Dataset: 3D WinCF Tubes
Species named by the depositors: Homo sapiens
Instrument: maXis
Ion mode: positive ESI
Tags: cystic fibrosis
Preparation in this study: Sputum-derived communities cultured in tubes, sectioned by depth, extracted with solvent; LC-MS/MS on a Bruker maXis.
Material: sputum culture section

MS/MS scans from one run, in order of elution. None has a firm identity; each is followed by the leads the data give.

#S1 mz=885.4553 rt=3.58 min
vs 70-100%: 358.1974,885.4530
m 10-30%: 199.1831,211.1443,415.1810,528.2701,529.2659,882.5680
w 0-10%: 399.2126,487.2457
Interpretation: No confident formula. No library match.

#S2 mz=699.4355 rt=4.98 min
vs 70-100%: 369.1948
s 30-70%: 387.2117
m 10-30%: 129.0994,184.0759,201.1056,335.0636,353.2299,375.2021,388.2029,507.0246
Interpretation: No confident formula. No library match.

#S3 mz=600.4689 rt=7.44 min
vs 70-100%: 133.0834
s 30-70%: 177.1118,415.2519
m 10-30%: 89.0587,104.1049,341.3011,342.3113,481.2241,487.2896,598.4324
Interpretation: The ion is C30H66NO10+.

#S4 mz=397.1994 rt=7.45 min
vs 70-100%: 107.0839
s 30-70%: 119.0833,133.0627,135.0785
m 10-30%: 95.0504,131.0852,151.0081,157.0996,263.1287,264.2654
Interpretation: Low-mass fragments fit 131.0852 C10H11+. No confident formula. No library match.

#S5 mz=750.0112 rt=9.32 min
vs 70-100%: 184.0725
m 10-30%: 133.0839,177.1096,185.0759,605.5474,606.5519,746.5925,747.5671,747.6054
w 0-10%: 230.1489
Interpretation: No confident formula. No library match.

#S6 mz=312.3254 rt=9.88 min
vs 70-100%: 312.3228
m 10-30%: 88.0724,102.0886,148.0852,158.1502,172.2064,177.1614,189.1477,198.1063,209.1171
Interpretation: Ion formula probably C20H42NO+. Much of the strong signal is not assigned to this ion.
